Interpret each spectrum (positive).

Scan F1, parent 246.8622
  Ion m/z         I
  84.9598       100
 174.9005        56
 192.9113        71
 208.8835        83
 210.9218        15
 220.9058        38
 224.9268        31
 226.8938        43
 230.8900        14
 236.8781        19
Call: Likely inorganic or metal-containing ion. Retention time: 12 s.

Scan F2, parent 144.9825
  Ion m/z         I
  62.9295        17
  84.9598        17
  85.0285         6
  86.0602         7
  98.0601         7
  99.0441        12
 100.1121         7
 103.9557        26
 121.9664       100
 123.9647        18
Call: Likely inorganic or metal-containing ion. Retention time: 26 s.

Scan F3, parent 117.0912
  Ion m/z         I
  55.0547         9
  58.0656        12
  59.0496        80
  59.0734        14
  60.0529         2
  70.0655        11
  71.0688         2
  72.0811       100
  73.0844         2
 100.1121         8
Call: The ion at 59.0496 would be the monomer if this is a proton-bound dimer. By mass alone: 72.0811 C4H10N+, 70.0655 C4H8N+, 59.0496 C3H7O+, 58.0656 C3H8N+, 55.0547 C4H7+. Formula: undetermined. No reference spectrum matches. Retention time: 37 s.

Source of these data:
Organism or sample type: Homo sapiens
Instrument: Q Exactive
Study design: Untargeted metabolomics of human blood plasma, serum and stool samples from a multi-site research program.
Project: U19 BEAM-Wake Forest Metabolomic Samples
Keywords: Serum, Plasma, Fecal
